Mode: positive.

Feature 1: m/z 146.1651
dominant: m/z 72.0808 [C4H10N+ (C3H10N2 lost)]
major: m/z 112.1119
minor: m/z 56.9977, 65.0953, 88.0036, 111.0592, 129.1385 [C7H17N2+ (NH3 lost)], 146.1650 [C7H20N3+ (precursor)]
Annotation: Likely spermidine, NCCCCNCCCN or a close isomer (C7H19N3, [M+H]+). Likely class: Organonitrogen compounds. Confidence 0.89. Elutes at 42 s.
Candidates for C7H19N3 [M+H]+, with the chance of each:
- spermidine, NCCCCNCCCN 44%
- something else 56%

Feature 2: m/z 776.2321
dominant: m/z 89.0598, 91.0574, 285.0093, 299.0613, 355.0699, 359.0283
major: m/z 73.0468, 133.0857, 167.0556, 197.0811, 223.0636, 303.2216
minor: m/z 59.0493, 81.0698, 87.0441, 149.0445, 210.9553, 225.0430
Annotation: Reads as siloxane background ion. Confidence 0.95. Elutes at 50 s.

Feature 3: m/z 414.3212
dominant: m/z 71.0856 [C5H11+], 89.0597, 121.0648 [C8H9O+], 165.0911 [C10H13O2+]
major: m/z 57.0701 [C4H9+], 85.1012 [C6H13+], 133.0859, 209.1173 [C12H17O3+], 271.1539 [C14H23O5+ (C9H21N lost)]
minor: m/z 93.0698 [C7H9+], 147.0804 [C10H11O+], 177.1123, 183.1016 [C10H15O3+], 227.1281 [C12H19O4+ (C11H25NO lost)], 247.2055, 291.2320
Annotation: Tentatively nonoxynol 4, CCCCCCCCCc1ccc(OCCOCCOCCOCCO)cc1 or a related isomer (C23H40O5, [M+NH4]+). Confidence 0.51. Elutes at 53 s.
Candidates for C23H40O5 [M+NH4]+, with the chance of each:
- CCCCCCC(C)(C)c1ccc(OCCOCCOCCOCCO)cc1 30%
- nonoxynol 4, CCCCCCCCCc1ccc(OCCOCCOCCOCCO)cc1 15%
- something else 55%

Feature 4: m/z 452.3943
dominant: m/z 89.0597
major: m/z 57.0701 [C4H9+], 71.0856 [C5H11+], 85.1012 [C6H13+], 133.0859
minor: m/z 177.1121, 239.1489 [C10H23O6+]
trace: m/z 73.0648, 97.1010, 130.0863, 303.2231
Annotation: Tentatively CCCCCCCCCCCCCCOCCOCCOCCOCCOCCO or a related isomer (C24H50O6, [M+NH4]+). Likely class: Organooxygen compounds. Confidence 0.54. Elutes at 53 s.
Candidates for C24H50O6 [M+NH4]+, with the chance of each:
- CCCCCCCCCCCCCCOCCOCCOCCOCCOCCO 54%
- something else 46%

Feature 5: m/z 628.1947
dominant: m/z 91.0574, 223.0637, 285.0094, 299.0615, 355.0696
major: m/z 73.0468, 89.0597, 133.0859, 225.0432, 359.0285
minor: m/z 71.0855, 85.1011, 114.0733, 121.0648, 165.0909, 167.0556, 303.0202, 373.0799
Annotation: Reads as siloxane background ion. Confidence 0.95. Elutes at 50 s.

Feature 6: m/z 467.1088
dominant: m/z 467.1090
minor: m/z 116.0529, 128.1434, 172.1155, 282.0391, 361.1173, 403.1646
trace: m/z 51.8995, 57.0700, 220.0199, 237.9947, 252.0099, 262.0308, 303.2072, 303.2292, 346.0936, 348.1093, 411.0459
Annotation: Precursor loses C4H8 to 411.0459. By mass alone: 128.1434 C8H18N+, 57.0700 C4H9+. Elutes at 50 s.

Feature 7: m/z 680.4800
dominant: m/z 495.2659 [C30H40O4P+ (C12H27N lost)], 551.3284 [C34H48O4P+ (C8H19N lost)]
minor: m/z 439.2038 [C26H32O4P+], 607.3906 [C38H56O4P+ (C4H11N lost)]
trace: m/z 55.0281, 303.2130
Annotation: Tentatively Tris(2,4-di-tert-butylphenyl)phosphate, CC(C)(C)c1ccc(OP(=O)(Oc2ccc(C(C)(C)C)cc2C(C)(C)C)Oc2ccc(C(C)(C)C)cc2C(C)(C)C)c(C(C)(C)C)c1 or a related isomer (C42H63O4P, [M+NH4]+). Likely class: Organic phosphoric acids and derivatives. Confidence 0.63. Elutes at 48 s.
Candidates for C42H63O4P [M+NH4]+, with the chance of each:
- Tris(2,4-di-tert-butylphenyl)phosphate, CC(C)(C)c1ccc(OP(=O)(Oc2ccc(C(C)(C)C)cc2C(C)(C)C)Oc2ccc(C(C)(C)C)cc2C(C)(C)C)c(C(C)(C)C)c1 31%
- something else 69%

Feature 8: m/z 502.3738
dominant: m/z 89.0597, 133.0859
major: m/z 71.0856 [C5H11+], 85.1012 [C6H13+], 121.0648 [C8H9O+], 165.0911 [C10H13O2+], 247.2056 [C17H27O+], 291.2316
minor: m/z 57.0701 [C4H9+], 87.0441 [C4H7O2+], 147.0804 [C10H11O+], 149.0961 [C10H13O+], 177.1122, 209.1173 [C12H17O3+], 359.2064 [C18H31O7+ (C9H21N lost)]
trace: m/z 163.1119
Annotation: Tentatively CCCCCCCCCc1ccc(OCCOCCOCCOCCOCCOCCO)cc1 or a related isomer (C27H48O7, [M+NH4]+). Likely class: Benzene and substituted derivatives. Confidence 0.51. Elutes at 53 s.
Candidates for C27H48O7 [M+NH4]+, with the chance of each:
- CCCCCCC(C)(C)c1ccc(OCCOCCOCCOCCOCCOCCO)cc1 21%
- CCCCCCCCCc1ccc(OCCOCCOCCOCCOCCOCCO)cc1 14%
- something else 65%

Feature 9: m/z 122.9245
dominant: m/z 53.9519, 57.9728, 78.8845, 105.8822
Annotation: Reads as inorganic or metal-containing ion. Confidence 0.65. Elutes at 38 s.

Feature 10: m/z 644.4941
dominant: m/z 89.0597 [C4H9O2+], 133.0859 [C6H13O3+]
minor: m/z 87.0439 [C4H7O2+], 177.1123 [C8H17O4+]
trace: m/z 87.9449, 131.0701, 303.2214
Annotation: Likely formula C32H66O11 ([M+NH4]+, ion C32H70NO11+). Likely class: Organooxygen compounds. Confidence 0.87. Elutes at 26 s.
Candidates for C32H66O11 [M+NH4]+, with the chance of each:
- CCCCCCCCCCCCOCCOCCOCCOCCOCCOCCOCCOCCOCCOCCO 20%
- CC(C)CC(C)CC(CC(C)C)OCCOCCOCCOCCOCCOCCOCCOCCOCCOCCO 6%
- CCCCCCCCCCC(C)OCCOCCOCCOCCOCCOCCOCCOCCOCCOCCO (in silico) 4%
- something else 70%

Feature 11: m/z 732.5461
dominant: m/z 89.0597 [C4H9O2+], 133.0859 [C6H13O3+]
minor: m/z 77.9637, 77.9666, 87.0441 [C4H7O2+], 112.8961, 177.1123 [C8H17O4+], 200.2054, 250.9962, 303.2115 [C23H27+], 303.2296, 372.0794, 455.8459, 460.7708, 495.0677
Annotation: Tentatively CCCCCCCCCCCCOCCOCCOCCOCCOCCOCCOCCOCCOCCOCCOCCOCCO or a related isomer (C36H74O13, [M+NH4]+). Likely class: Organooxygen compounds. Confidence 0.52. Elutes at 29 s.
Candidates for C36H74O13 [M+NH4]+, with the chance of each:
- CCCCCCCCCCCCOCCOCCOCCOCCOCCOCCOCCOCCOCCOCCOCCOCCO 34%
- CCCCCCCCCCCCC(O)COCCOCCOCCOCCOCCOCCOCCOCCOCCOCCOCCO 3%
- something else 63%

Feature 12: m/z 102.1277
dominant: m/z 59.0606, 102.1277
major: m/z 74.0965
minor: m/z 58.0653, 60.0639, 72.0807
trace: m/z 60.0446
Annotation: The ion is C6H16N+. Elutes at 13 s.

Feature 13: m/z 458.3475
dominant: m/z 89.0597, 121.0648 [C8H9O+], 133.0860, 165.0911 [C10H13O2+]
major: m/z 71.0856 [C5H11+], 85.1012 [C6H13+], 209.1173 [C12H17O3+], 247.2056 [C17H27O+], 291.2316, 315.1802 [C16H27O6+ (C9H21N lost)]
minor: m/z 57.0701 [C4H9+], 87.0441 [C4H7O2+], 119.0856 [C9H11+], 147.0805 [C10H11O+], 149.0961 [C10H13O+], 177.1123
trace: m/z 227.1278, 271.1539
Annotation: Tentatively CCCCCCCCCc1ccc(OCCOCCOCCOCCOCCO)cc1 or a related isomer (C25H44O6, [M+NH4]+). Likely class: Benzene and substituted derivatives. Confidence 0.51. Elutes at 53 s.
Candidates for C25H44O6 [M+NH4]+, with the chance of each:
- CCCCCCC(C)(C)c1ccc(OCCOCCOCCOCCOCCO)cc1 28%
- CCCCCCCCCc1ccc(OCCOCCOCCOCCOCCO)cc1 14%
- something else 58%

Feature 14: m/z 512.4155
dominant: m/z 89.0597 [C4H9O2+]
major: m/z 57.0701 [C4H9+], 71.0856 [C5H11+], 85.1012 [C6H13+], 133.0859 [C6H13O3+]
minor: m/z 73.0648 [C4H9O+], 177.1121 [C8H17O4+]
trace: m/z 87.0441, 99.1168, 117.0909
Annotation: Tentatively Dodecylheptaglycol, CCCCCCCCCCCCOCCOCCOCCOCCOCCOCCOCCO or a related isomer (C26H54O8, [M+NH4]+). Likely class: Organooxygen compounds. Confidence 0.53. Elutes at 53 s.
Candidates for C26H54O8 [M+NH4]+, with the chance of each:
- Dodecylheptaglycol, CCCCCCCCCCCCOCCOCCOCCOCCOCCOCCOCCO 53%
- something else 47%

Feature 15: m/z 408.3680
dominant: m/z 89.0597
major: m/z 57.0701 [C4H9+], 71.0856 [C5H11+], 85.1012 [C6H13+], 133.0859
minor: m/z 107.0703 [C4H11O3+], 151.0966 [C6H15O4+], 177.1123, 195.1228 [C8H19O5+]
trace: m/z 73.0648, 81.0185, 97.1013
Annotation: Tentatively 2-[2-[2-(2-tetradecoxyethoxy)ethoxy]ethoxy]ethanol, CCCCCCCCCCCCCCOCCOCCOCCOCCO or a related isomer (C22H46O5, [M+NH4]+). Likely class: Organooxygen compounds. Confidence 0.56. Elutes at 52 s.
Candidates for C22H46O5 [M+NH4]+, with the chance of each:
- 2-[2-[2-(2-tetradecoxyethoxy)ethoxy]ethoxy]ethanol, CCCCCCCCCCCCCCOCCOCCOCCOCCO 56%
- something else 44%

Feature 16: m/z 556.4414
dominant: m/z 89.0597 [C4H9O2+], 133.0859 [C6H13O3+]
minor: m/z 177.1122 [C8H17O4+]
trace: m/z 87.0440
Annotation: Tentatively Octaethylene glycol monododecyl ether, CCCCCCCCCCCCOCCOCCOCCOCCOCCOCCOCCOCCO or a related isomer (C28H58O9, [M+NH4]+). Likely class: Organooxygen compounds. Confidence 0.53. Elutes at 24 s.
Candidates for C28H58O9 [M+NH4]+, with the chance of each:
- Octaethylene glycol monododecyl ether, CCCCCCCCCCCCOCCOCCOCCOCCOCCOCCOCCOCCO 41%
- something else 59%

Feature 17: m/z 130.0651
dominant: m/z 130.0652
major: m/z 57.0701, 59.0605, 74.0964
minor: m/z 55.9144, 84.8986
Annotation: Ion formula probably C9H8N+. Elutes at 38 s.

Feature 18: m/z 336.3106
dominant: m/z 89.0597
major: m/z 57.0701 [C4H9+], 71.0856 [C5H11+], 85.1012 [C6H13+], 133.0860, 151.0966 [C6H15O4+ (C12H27N lost)]
minor: m/z 107.0703 [C4H11O3+]
trace: m/z 130.0863
Annotation: Likely Triethylene Glycol Monododecyl Ether, CCCCCCCCCCCCOCCOCCOCCO or a close isomer (C18H38O4, [M+NH4]+). Likely class: Organooxygen compounds. Confidence 0.79. Elutes at 52 s.
Candidates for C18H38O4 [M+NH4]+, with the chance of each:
- Triethylene Glycol Monododecyl Ether, CCCCCCCCCCCCOCCOCCOCCO 79%
- 2-[2-[2-(10-methylundecoxy)ethoxy]ethoxy]ethanol, CC(C)CCCCCCCCCOCCOCCOCCO 3%
- something else 18%

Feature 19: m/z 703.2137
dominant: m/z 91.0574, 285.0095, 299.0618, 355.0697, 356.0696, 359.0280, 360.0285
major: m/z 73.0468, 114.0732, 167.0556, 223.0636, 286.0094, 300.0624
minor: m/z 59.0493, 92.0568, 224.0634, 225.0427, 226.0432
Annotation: By mass alone: 59.0493 C3H7O+. Elutes at 50 s.

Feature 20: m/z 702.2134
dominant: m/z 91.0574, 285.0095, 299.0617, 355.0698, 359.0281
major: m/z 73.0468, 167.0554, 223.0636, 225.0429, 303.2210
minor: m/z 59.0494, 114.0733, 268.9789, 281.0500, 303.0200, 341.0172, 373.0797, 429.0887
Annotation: Reads as siloxane background ion. Confidence 0.95. Elutes at 50 s.

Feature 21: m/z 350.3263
dominant: m/z 89.0597, 151.0965 [C6H15O4+ (C13H29N lost)]
major: m/z 57.0701 [C4H9+], 71.0856 [C5H11+], 85.1012 [C6H13+], 133.0859
minor: m/z 107.0703 [C4H11O3+]
trace: m/z 99.1168, 227.2005
Annotation: Tentatively 2-[2-(2-tridecoxyethoxy)ethoxy]ethanol, CCCCCCCCCCCCCOCCOCCOCCO or a related isomer (C19H40O4, [M+NH4]+). Likely class: Organooxygen compounds. Confidence 0.58. Elutes at 52 s.
Candidates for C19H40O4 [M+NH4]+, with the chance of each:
- 2-[2-(2-tridecoxyethoxy)ethoxy]ethanol, CCCCCCCCCCCCCOCCOCCOCCO 58%
- 2-[2-[2-(11-methyldodecoxy)ethoxy]ethoxy]ethanol, CC(C)CCCCCCCCCCOCCOCCOCCO 7%
- something else 35%

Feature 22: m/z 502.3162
dominant: m/z 89.0597, 133.0859
major: m/z 71.0856 [C5H11+], 85.1012 [C6H13+], 121.0648 [C8H9O+], 165.0911 [C10H13O2+], 247.2056 [C17H27O+], 291.2316 [C19H31O2+]
minor: m/z 57.0701 [C4H9+], 87.0441 [C4H7O2+], 133.1012 [C10H13+], 147.0805 [C10H11O+], 149.0961 [C10H13O+], 177.1122, 209.1173 [C12H17O3+], 359.2062
trace: m/z 135.0804, 163.1118
Annotation: Ion formula probably C29H44NO6+. Confidence 0.59. Elutes at 52 s.

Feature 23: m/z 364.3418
dominant: m/z 89.0597
major: m/z 57.0701 [C4H9+], 71.0856 [C5H11+], 85.1012 [C6H13+], 133.0859, 151.0965 [C6H15O4+]
minor: m/z 90.0630, 107.0702 [C4H11O3+]
trace: m/z 72.0889, 130.0863, 134.0893
Annotation: Tentatively 2-[2-(2-tetradecoxyethoxy)ethoxy]ethanol, CCCCCCCCCCCCCCOCCOCCOCCO or a related isomer (C20H42O4, [M+NH4]+). Likely class: Organooxygen compounds. Confidence 0.63. Elutes at 52 s.
Candidates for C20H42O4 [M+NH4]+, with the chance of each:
- 2-[2-(2-tetradecoxyethoxy)ethoxy]ethanol, CCCCCCCCCCCCCCOCCOCCOCCO 63%
- something else 37%

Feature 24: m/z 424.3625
dominant: m/z 89.0597, 133.0859
major: m/z 239.1489 [C10H23O6+ (C12H27N lost)]
minor: m/z 65.9796, 71.0854 [C5H11+], 84.0163, 85.1011 [C6H13+], 151.0965 [C6H15O4+], 177.1126, 195.1234 [C8H19O5+], 243.1852, 252.0496, 260.9817
trace: m/z 90.0758, 95.9533
Annotation: Likely Laureth-5, CCCCCCCCCCCCOCCOCCOCCOCCOCCO or a close isomer (C22H46O6, [M+NH4]+). Likely class: Organooxygen compounds. Confidence 0.76. Elutes at 16 s.
Candidates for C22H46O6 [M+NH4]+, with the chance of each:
- Laureth-5, CCCCCCCCCCCCOCCOCCOCCOCCOCCO 24%
- CCCCCCCCCCC(C)OCCOCCOCCOCCOCCO 17%
- CCCCCCCCCC(CC)OCCOCCOCCOCCOCCO 9%
- CCCCCCCC(CCCC)OCCOCCOCCOCCOCCO 4%
- something else 46%

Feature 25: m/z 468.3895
dominant: m/z 89.0597
major: m/z 57.0701 [C4H9+], 71.0856 [C5H11+], 85.1012 [C6H13+], 133.0860
minor: m/z 73.0648 [C4H9O+], 99.1168 [C7H15+], 177.1122
Annotation: Tentatively Hexaethylene glycol monododecyl ether, CCCCCCCCCCCCOCCOCCOCCOCCOCCOCCO or a related isomer (C24H50O7, [M+NH4]+). Likely class: Organooxygen compounds. Confidence 0.53. Elutes at 53 s.
Candidates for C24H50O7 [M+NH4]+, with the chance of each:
- Hexaethylene glycol monododecyl ether, CCCCCCCCCCCCOCCOCCOCCOCCOCCOCCO 34%
- something else 66%

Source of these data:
Sample origin: Komagataella phaffii
MS platform: Q Exactive HF
Method: HILIC BEH Amide, positive mode, ddMS2, Q Exactive HF
Carbon isotope: 12C (unlabelled)
Title: Komagataella phaffii metabolites BEH Amide 10mM HCOONH4 15min
MassIVE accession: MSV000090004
